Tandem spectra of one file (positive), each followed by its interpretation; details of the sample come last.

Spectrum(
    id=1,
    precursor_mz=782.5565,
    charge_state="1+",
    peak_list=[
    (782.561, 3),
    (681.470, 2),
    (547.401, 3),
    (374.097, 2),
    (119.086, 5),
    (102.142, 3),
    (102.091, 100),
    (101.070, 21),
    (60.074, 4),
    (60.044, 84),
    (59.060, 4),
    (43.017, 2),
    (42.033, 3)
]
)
By mass alone: 119.086 C9H11+, 60.044 C2H6NO+. Observed at 7.0 min.

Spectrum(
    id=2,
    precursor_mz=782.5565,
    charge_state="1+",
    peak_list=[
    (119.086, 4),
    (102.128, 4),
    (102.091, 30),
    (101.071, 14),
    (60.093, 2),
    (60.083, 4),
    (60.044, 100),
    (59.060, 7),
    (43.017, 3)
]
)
By mass alone: 101.071 C4H9N2O+, 60.044 C2H6NO+, 59.060 C2H7N2+. Observed at 7.0 min.

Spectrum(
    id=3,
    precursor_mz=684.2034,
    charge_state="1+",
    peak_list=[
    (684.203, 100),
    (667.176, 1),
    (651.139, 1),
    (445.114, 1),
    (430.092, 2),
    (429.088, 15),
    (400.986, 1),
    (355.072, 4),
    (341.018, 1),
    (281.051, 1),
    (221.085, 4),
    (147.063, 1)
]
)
Reads as siloxane background ion. Observed at 7.0 min.

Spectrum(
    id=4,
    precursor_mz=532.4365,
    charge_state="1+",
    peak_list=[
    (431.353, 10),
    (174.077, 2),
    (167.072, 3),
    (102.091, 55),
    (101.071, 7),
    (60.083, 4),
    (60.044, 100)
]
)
Candidate ion formulas, none certain: C33H58NO4+ (69% of fragment height). If C33H58NO4+: fragment formulas: 431.353 C28H47O3+, 102.091 C5H12NO+, 60.044 C2H6NO+. Observed at 7.1 min.

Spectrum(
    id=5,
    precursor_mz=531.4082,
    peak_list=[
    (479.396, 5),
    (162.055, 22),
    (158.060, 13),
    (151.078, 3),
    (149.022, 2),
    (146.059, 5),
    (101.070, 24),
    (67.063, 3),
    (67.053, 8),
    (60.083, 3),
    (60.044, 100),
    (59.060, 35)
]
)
By mass alone: 67.053 C5H7+, 60.044 C2H6NO+, 59.060 C2H7N2+. Observed at 7.1 min.

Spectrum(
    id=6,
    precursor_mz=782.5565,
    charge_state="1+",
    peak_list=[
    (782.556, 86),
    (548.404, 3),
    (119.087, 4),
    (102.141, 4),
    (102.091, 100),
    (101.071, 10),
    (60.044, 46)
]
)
By mass alone: 101.071 C4H9N2O+, 60.044 C2H6NO+. Observed at 7.1 min.

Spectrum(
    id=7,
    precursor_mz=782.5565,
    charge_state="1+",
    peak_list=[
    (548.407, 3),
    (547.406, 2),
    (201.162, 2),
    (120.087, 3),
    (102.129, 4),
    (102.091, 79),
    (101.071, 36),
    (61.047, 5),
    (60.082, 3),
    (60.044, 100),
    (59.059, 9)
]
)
By mass alone: 101.071 C4H9N2O+, 60.044 C2H6NO+. Observed at 7.1 min.

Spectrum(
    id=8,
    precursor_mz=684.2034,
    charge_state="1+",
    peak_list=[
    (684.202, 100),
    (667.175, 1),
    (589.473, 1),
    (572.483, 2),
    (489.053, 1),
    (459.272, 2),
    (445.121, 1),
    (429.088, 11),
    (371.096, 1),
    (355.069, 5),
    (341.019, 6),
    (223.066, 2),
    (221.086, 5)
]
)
Reads as siloxane background ion. Observed at 7.1 min.

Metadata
Organism or sample type: Thapsia garganica
Preparation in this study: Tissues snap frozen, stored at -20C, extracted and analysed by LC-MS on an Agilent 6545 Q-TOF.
Dataset: Thapsia Chemical Defense
